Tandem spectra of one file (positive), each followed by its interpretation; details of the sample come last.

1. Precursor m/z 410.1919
136.076 100 C8H10NO+
235.144 33 C13H19N2O2+
72.081 33 C4H10N+
311.123 11 C14H19N2O6+ (C5H9NO lost)
148.060 8 C5H10NO4+
137.079 3
Interpretation: Tentatively Val-Tyr-Glu, CC(C)C(N)C(=O)NC(Cc1ccc(O)cc1)C(=O)NC(CCC(=O)O)C(=O)O or a related isomer (C19H27N3O7, [M+H]+). It comes off at 2.2 min.
Structure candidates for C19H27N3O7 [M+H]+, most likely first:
  Val-Tyr-Glu, CC(C)C(N)C(=O)NC(Cc1ccc(O)cc1)C(=O)NC(CCC(=O)O)C(=O)O (10%)
  not listed (90%)

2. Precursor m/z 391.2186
86.096 100 C5H12N+
260.124 12 C10H18N3O5+
74.060 10 C3H8NO+
215.139 9 C10H19N2O3+
145.097 8 C6H13N2O2+
203.103 6 C8H15N2O4+
219.134 6 C9H19N2O4+
159.076 6 C6H11N2O3+
155.082 6 C7H11N2O2+
173.092 6 C7H13N2O3+
120.066 5 C4H10NO3+
87.100 4
187.144 4 C9H19N2O2+
259.091 4
171.112 4 C8H15N2O2+
129.102 4
185.092 3
70.065 3
Interpretation: Ion C16H31N4O7+, likely [M+H]+ of C16H30N4O7; structure open. It comes off at 2.2 min.

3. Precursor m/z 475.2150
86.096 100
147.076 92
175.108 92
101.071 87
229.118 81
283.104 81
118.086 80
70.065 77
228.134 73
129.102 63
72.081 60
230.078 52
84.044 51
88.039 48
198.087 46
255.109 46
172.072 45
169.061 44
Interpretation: Small ions: 172.072 C6H10N3O3+, 169.061 C7H9N2O3+, 147.076 C5H11N2O3+, 129.102 C6H13N2O+, 118.086 C5H12NO2+, 101.071 C4H9N2O+, 88.039 C3H6NO2+, 86.096 C5H12N+, 84.044 C4H6NO+, 72.081 C4H10N+, 70.065 C4H8N+. It comes off at 2.0 min.

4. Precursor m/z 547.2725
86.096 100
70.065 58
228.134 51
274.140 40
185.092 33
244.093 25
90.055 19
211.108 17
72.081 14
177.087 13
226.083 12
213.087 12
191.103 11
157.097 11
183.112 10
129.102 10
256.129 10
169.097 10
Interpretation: Ranked ion formulas (unconfirmed): C22H39N6O10+ (100% of fragment height). Small ions: 169.097 C8H13N2O2+, 157.097 C7H13N2O2+, 129.102 C6H13N2O+, 90.055 C3H8NO2+, 86.096 C5H12N+, 72.081 C4H10N+, 70.065 C4H8N+. It comes off at 2.2 min.

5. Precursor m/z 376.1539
70.065 100 C4H8N+
86.096 73 C5H12N+
153.102 66 C8H13N2O+
201.105 58 C9H17N2OS+
215.139 37 C10H19N2O3+
104.053 24 C4H10NS+
147.076 23 C5H11N2O3+
197.128 22 C10H17N2O2+
279.101 22 C10H19N2O5S+ (C5H7NO lost)
245.077 16 C9H13N2O6+
134.045 16 C4H8NO4+
201.123 16 C9H17N2O3+
148.060 16 C5H10NO4+
130.050 14 C5H8NO3+
229.100 11 C10H17N2O2S+
84.044 9 C4H6NO+
102.055 8 C4H8NO2+
129.066 7 C5H9N2O2+
Interpretation: Ion C15H26N3O6S+, likely [M+H]+ of C15H25N3O6S; structure open. It comes off at 2.0 min.
Structure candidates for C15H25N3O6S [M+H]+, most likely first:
  Pro-Met-Glu, CSCCC(NC(=O)C1CCCN1)C(=O)NC(CCC(=O)O)C(=O)O (21%)
  COC(=O)CC(NC(=O)C(CCSC)NC(=O)C1CCCN1)C(=O)O (in silico) (4%)
  CSCCC(NC(=O)C1CCCN1)C(=O)NC(C(=O)O)C(C)C(=O)O (in silico) (3%)
  not listed (72%)

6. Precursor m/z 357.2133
70.065 100 C4H8N+
187.108 80 C8H15N2O3+
129.102 53 C6H13N2O+
244.129 52 C10H18N3O4+
183.149 36 C10H19N2O+
169.097 32 C8H13N2O2+
72.081 29 C4H10N+
141.102 25 C7H13N2O+
86.096 22 C5H12N+
147.076 17 C5H11N2O3+
143.118 16 C7H15N2O+
84.081 15 C5H10N+
197.129 14 C10H17N2O2+
286.176 11 C13H24N3O4+ (C3H5NO lost)
169.134 11 C9H17N2O+
211.143 7 C11H19N2O2+
261.145 4 C11H21N2O5+ (C5H8N2 lost)
227.102 4
Interpretation: Tentatively Ile-Pro-Gln, CCC(C)C(N)C(=O)N1CCCC1C(=O)NC(CCC(N)=O)C(=O)O or a related isomer (C16H28N4O5, [M+H]+). It comes off at 2.3 min.
Structure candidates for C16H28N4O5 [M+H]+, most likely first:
  Leu-Pro-Gln, CC(C)CC(N)C(=O)N1CCCC1C(=O)NC(CCC(N)=O)C(=O)O (15%)
  Ile-Pro-Gln, CCC(C)C(N)C(=O)N1CCCC1C(=O)NC(CCC(N)=O)C(=O)O (12%)
  not listed (73%)

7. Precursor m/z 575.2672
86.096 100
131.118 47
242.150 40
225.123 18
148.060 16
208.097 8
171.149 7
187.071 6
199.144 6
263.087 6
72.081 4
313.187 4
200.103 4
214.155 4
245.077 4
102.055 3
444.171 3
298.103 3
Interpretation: Ranked ion formulas (unconfirmed): C23H39N6O11+ (97% of fragment height). Small ions: 171.149 C9H19N2O+, 148.060 C5H10NO4+, 131.118 C6H15N2O+, 86.096 C5H12N+. It comes off at 2.2 min.

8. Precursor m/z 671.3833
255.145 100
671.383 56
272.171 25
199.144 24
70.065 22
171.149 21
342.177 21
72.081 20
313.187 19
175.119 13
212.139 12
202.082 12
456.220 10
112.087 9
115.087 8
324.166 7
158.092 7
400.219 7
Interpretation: Ranked ion formulas (unconfirmed): C28H51N10O9+ (100% of fragment height). Small ions: 171.149 C9H19N2O+, 158.092 C6H12N3O2+, 115.087 C5H11N2O+, 112.087 C5H10N3+, 72.081 C4H10N+, 70.065 C4H8N+. It comes off at 2.1 min.

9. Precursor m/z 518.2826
169.133 100 C9H17N2O+
197.128 95 C10H17N2O2+
70.065 73 C4H8N+
316.186 30 C14H26N3O5+
203.102 19 C8H15N2O4+
298.176 14 C14H24N3O4+
219.134 13 C9H19N2O4+
175.108 11 C7H15N2O3+
130.086 10 C6H12NO2+
217.082 10 C8H13N2O5+
86.096 9 C5H12N+
72.081 9 C4H10N+
282.144 7 C13H20N3O4+
201.123 6 C9H17N2O3+
157.097 5 C7H13N2O2+
185.092 5 C8H13N2O3+
238.118 4 C11H16N3O3+
170.137 4
Interpretation: Best ion formula, uncertain: C22H40N5O9+. The call may need more than this one scan. It comes off at 2.3 min.

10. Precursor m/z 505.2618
72.081 100 C4H10N+
86.096 73 C5H12N+
256.129 62 C11H18N3O4+
216.098 49 C8H14N3O4+
287.135 40 C11H19N4O5+
183.113 35 C9H15N2O2+
133.061 30 C4H9N2O3+
129.066 27 C5H9N2O2+
200.103 24 C8H14N3O3+
155.082 21 C7H11N2O2+
70.065 19 C4H8N+
274.140 19 C11H20N3O5+
259.140 19 C10H19N4O4+
159.076 18 C6H11N2O3+
177.087 18 C6H13N2O4+
232.129 17 C9H18N3O4+
201.123 17 C9H17N2O3+
254.150 13 C12H20N3O3+
Interpretation: Best ion formula, uncertain: C20H37N6O9+. This ion alone may not settle the call. It comes off at 2.2 min.

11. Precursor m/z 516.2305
173.092 100 C7H13N2O3+
201.123 52 C9H17N2O3+
70.065 44 C4H8N+
185.092 14 C8H13N2O3+
288.119 10 C11H18N3O6+
229.118 10 C10H17N2O4+
227.102 9 C10H15N2O4+
213.087 8 C9H13N2O4+
244.129 6 C10H18N3O4+
86.096 6 C5H12N+
253.082 5 C11H13N2O5+
211.071 4
270.108 3
183.149 3
199.107 3
174.096 3
88.039 2
Interpretation: Best ion formula, uncertain: C21H34N5O10+. This ion alone may not settle the call. It comes off at 2.4 min.

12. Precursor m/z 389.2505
86.096 100 C5H12N+
288.203 44 C12H26N5O3+
389.250 30 C16H33N6O5+ (precursor)
253.166 24 C12H21N4O2+
131.118 22 C6H15N2O+
258.108 16 C10H16N3O5+
129.102 12 C6H13N2O+
259.091 9
147.076 9 C5H11N2O3+
270.192 9 C12H24N5O2+
225.123 8 C11H17N2O3+
84.081 7 C5H10N+
130.050 7 C5H8NO3+
241.081 6
259.138 6
70.065 6 C4H8N+
187.071 6 C7H11N2O4+
242.150 6 C11H20N3O3+
Interpretation: Best ion formula, uncertain: C16H33N6O5+. It comes off at 1.9 min.

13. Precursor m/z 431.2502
86.096 100 C5H12N+
70.065 99 C4H8N+
181.097 83 C9H13N2O2+
199.108 63 C9H15N2O3+
171.113 56 C8H15N2O2+
187.144 35 C9H19N2O2+
129.102 34 C6H13N2O+
215.139 21 C10H19N2O3+
233.150 16 C10H21N2O4+
84.081 15 C5H10N+
294.182 12 C15H24N3O3+
201.087 6 C8H13N2O4+
185.165 6 C10H21N2O+
72.081 6 C4H10N+
143.118 6 C7H15N2O+
197.128 6 C10H17N2O2+
214.119 6 C9H16N3O3+
316.185 5
Interpretation: Ion C19H35N4O7+, likely [M+H]+ of C19H34N4O7; structure open. A better scan would help confirm this. It comes off at 2.5 min.
Structure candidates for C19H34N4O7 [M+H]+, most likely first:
  CCC(C)C(N)C(=O)NC(C(=O)N1CCCC1C(=O)NC(C(=O)O)C(C)O)C(C)O (in silico) (14%)
  not listed (86%)

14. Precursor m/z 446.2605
86.096 100 C5H12N+
186.087 56 C7H12N3O3+
147.076 43 C5H11N2O3+
216.098 42 C8H14N3O4+
217.082 36 C8H13N2O5+
101.071 29 C4H9N2O+
185.165 29 C10H21N2O+
70.065 29 C4H8N+
157.134 24 C8H17N2O+
72.081 20 C4H10N+
148.061 14
129.102 14 C6H13N2O+
234.108 14 C8H16N3O5+
263.087 13 C9H15N2O7+
130.050 12 C5H8NO3+
169.061 12 C7H9N2O3+
84.045 12 C4H6NO+
185.129 11 C9H17N2O2+
Interpretation: Ion C19H36N5O7+, likely [M+H]+ of C19H35N5O7; structure open. It comes off at 2.1 min.

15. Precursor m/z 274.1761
86.096 100 C5H12N+
157.134 34 C8H17N2O+
161.092 20 C6H13N2O3+
185.128 12 C9H17N2O2+ (C3H7NO2 lost)
69.070 2
Interpretation: Ion C12H24N3O4+, likely [M+H]+ of C12H23N3O4; structure open. It comes off at 2.3 min.
Structure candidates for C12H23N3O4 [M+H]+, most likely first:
  Ile-Ala-Ala, CCC(C)C(N)C(=O)NC(C)C(=O)NC(C)C(=O)O (13%)
  Leu-Ala-Ala, CC(C)CC(N)C(=O)NC(C)C(=O)NC(C)C(=O)O (7%)
  Ala-Ile-Ala, CCC(C)C(NC(=O)C(C)N)C(=O)NC(C)C(=O)O (5%)
  Ala-Leu-Ala, CC(C)CC(NC(=O)C(C)N)C(=O)NC(C)C(=O)O (3%)
  not listed (72%)

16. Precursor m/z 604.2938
101.071 100 C4H9N2O+
215.139 45 C10H19N2O3+
197.128 38 C10H17N2O2+
353.182 34
225.123 30 C11H17N2O3+
84.044 29 C4H6NO+
163.071 21 C5H11N2O4+
344.156 21
200.103 18 C8H14N3O3+
145.061 14 C5H9N2O3+
86.096 14 C5H12N+
129.066 14 C5H9N2O2+
242.150 13 C11H20N3O3+
371.192 12 C16H27N4O6+
182.092 11 C8H12N3O2+
172.108 10 C7H14N3O2+
106.050 10 C3H8NO3+
327.129 10
Interpretation: Best ion formula, uncertain: C24H42N7O11+. It comes off at 2.2 min.

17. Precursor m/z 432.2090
86.096 100 C5H12N+
173.092 70 C7H13N2O3+
72.081 68 C4H10N+
201.087 57 C8H13N2O4+
215.102 50 C9H15N2O4+
87.055 34 C3H7N2O+
198.076 32 C9H12NO4+
245.077 32 C9H13N2O6+
157.133 31 C8H17N2O+
232.129 25 C9H18N3O4+
102.055 24 C4H8NO2+
217.082 23 C8H13N2O5+
148.060 21 C5H10NO4+
231.061 21 C8H11N2O6+
316.114 19 C12H18N3O7+
133.061 18 C4H9N2O3+
186.123 17 C8H16N3O2+
155.081 17 C7H11N2O2+
Interpretation: Best ion formula, uncertain: C17H30N5O8+. It comes off at 2.0 min.

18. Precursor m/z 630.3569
255.145 100 C11H19N4O3+
630.356 77 C26H48N9O9+ (precursor)
70.065 24 C4H8N+
272.172 19 C11H22N5O3+
342.177 18 C14H24N5O5+
175.119 15 C6H15N4O2+
171.113 14 C8H15N2O2+
341.183 14
212.139 13 C10H18N3O2+
72.081 11 C4H10N+
115.086 10 C5H11N2O+
140.082 8 C6H10N3O+
171.077 8 C7H11N2O3+
158.093 7 C6H12N3O2+
324.167 7
112.087 7 C5H10N3+
143.118 6 C7H15N2O+
254.151 6
Interpretation: Best ion formula, uncertain: C26H48N9O9+. It comes off at 2.0 min.

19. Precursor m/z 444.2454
116.071 100 C5H10NO2+
214.155 77 C10H20N3O2+
203.102 69 C8H15N2O4+
196.144 65 C10H18N3O+
197.128 53 C10H17N2O2+
60.045 32 C2H6NO+
224.139 30 C11H18N3O2+
311.171 29 C14H23N4O4+
70.065 23 C4H8N+
129.066 21 C5H9N2O2+
242.150 19 C11H20N3O3+
312.154 15
225.123 15 C11H17N2O3+
86.096 15 C5H12N+
329.181 10 C14H25N4O5+
185.092 10 C8H13N2O3+
169.133 9 C9H17N2O+
83.060 8 C4H7N2+
Interpretation: Ion C19H34N5O7+, likely [M+H]+ of C19H33N5O7; structure open. It comes off at 2.5 min.

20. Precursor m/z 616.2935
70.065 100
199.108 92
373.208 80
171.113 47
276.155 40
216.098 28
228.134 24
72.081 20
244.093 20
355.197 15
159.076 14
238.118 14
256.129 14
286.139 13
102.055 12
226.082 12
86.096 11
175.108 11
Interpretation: Small ions: 171.113 C8H15N2O2+, 159.076 C6H11N2O3+, 102.055 C4H8NO2+, 86.096 C5H12N+, 72.081 C4H10N+, 70.065 C4H8N+. It comes off at 2.5 min.

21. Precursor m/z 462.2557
173.128 100 C8H17N2O2+
201.123 92 C9H17N2O3+
72.081 47 C4H10N+
187.108 34 C8H15N2O3+
163.071 29 C5H11N2O4+
86.096 18 C5H12N+
159.113 11 C7H15N2O2+
262.140 10 C10H20N3O5+
202.083 5 C7H12N3O4+
101.071 5 C4H9N2O+
129.102 4 C6H13N2O+
244.129 4
202.127 4
74.060 3
297.155 3
174.133 3
174.087 3
300.192 3
Interpretation: Best ion formula, uncertain: C19H36N5O8+. It comes off at 2.3 min.

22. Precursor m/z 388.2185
86.096 100 C5H12N+
217.118 59 C9H17N2O4+
70.065 56 C4H8N+
147.076 34 C5H11N2O3+
130.050 24 C5H8NO3+
196.144 21 C10H18N3O+
197.129 20 C10H17N2O2+
187.071 19 C7H11N2O4+
131.118 16 C6H15N2O+
72.081 15 C4H10N+
157.133 13 C8H17N2O+
218.121 13
214.155 13 C10H20N3O2+
185.128 12 C9H17N2O2+
204.098 12 C7H14N3O4+
258.108 11 C10H16N3O5+
129.102 11 C6H13N2O+
143.118 10 C7H15N2O+
Interpretation: Ion C16H30N5O6+, likely [M+H]+ of C16H29N5O6; structure open. Class: Polypeptides. A better scan would help confirm this. It comes off at 1.9 min.
Structure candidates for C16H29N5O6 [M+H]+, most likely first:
  Gln-Leu-Gln, CC(C)CC(NC(=O)C(N)CCC(N)=O)C(=O)NC(CCC(N)=O)C(=O)O (11%)
  not listed (89%)

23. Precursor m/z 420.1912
72.081 100 C4H10N+
189.069 72
133.061 56 C4H9N2O3+
86.096 41 C5H12N+
104.053 19 C4H10NS+
145.097 9 C6H13N2O2+
173.092 9 C7H13N2O3+
70.065 9 C4H8N+
161.074 9 C6H13N2OS+
290.147 8
288.137 8 C12H22N3O3S+
232.130 7 C9H18N3O4+
129.102 7 C6H13N2O+
157.097 6 C7H13N2O2+
87.055 6 C3H7N2O+
304.161 5 C11H22N5O5+
56.050 5 C3H6N+
215.103 4 C9H15N2O4+
Interpretation: Ion C16H30N5O6S+, likely [M+H]+ of C16H29N5O6S; structure open. It comes off at 2.4 min.
Structure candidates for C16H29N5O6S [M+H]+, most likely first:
  CSCCC(N)C(=O)NCC(=O)NC(C(=O)NC(CC(N)=O)C(=O)O)C(C)C (in silico) (6%)
  CSCCC(NC(=O)CN)C(=O)NC(C(=O)NC(CC(N)=O)C(=O)O)C(C)C (in silico) (4%)
  CSCCC(NC(=O)CNC(=O)C(N)C(C)C)C(=O)NC(CC(N)=O)C(=O)O (in silico) (3%)
  not listed (87%)

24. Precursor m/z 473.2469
473.246 100 C18H33N8O7+ (precursor)
255.145 68 C11H19N4O3+
70.065 27 C4H8N+
456.220 21 C18H30N7O7+ (NH3 lost)
175.119 17 C6H15N4O2+
272.171 15 C11H22N5O3+
455.235 9 C18H31N8O6+ (H2O lost)
174.087 8 C6H12N3O3+
140.082 7 C6H10N3O+
212.139 7 C10H18N3O2+
112.087 7 C5H10N3+
158.092 6 C6H12N3O2+
115.087 6 C5H11N2O+
443.235 6 C17H31N8O6+ (CH2O lost)
244.129 6 C10H18N3O4+
202.082 5 C7H12N3O4+
342.177 5 C14H24N5O5+
230.150 4 C10H20N3O3+
Interpretation: Ion C18H33N8O7+, likely [M+H]+ of C18H32N8O7; structure open. It comes off at 2.1 min.

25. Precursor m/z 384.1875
110.071 100 C5H8N3+
253.093 25 C10H13N4O4+
181.108 10 C8H13N4O+
271.104 5 C10H15N4O5+
138.066 5 C6H8N3O+
384.190 4 C16H26N5O6+ (precursor)
169.058 4
339.164 3
235.082 3
348.166 3
225.098 2
Interpretation: Ion C16H26N5O6+, likely [M+H]+ of C16H25N5O6; structure open. It comes off at 1.9 min.
Structure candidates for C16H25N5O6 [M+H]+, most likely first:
  CC(C)CC(NC(=O)C(CC(=O)O)NC(=O)C(N)Cc1cnc[nH]1)C(=O)O (7%)
  CCC(C)C(NC(=O)C(CC(=O)O)NC(=O)C(N)Cc1cnc[nH]1)C(=O)O (6%)
  not listed (87%)

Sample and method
Study organism: Mammalia
Acquired on: Q Exactive
Preparation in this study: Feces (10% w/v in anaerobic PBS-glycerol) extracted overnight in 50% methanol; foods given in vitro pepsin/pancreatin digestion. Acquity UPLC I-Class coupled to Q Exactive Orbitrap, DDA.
Material: in vitro digested food
Method: LC-MS/MS, Q Exactive, DDA
Extract: 50% methanol
Title: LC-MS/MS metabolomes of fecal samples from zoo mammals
Tags: Feces
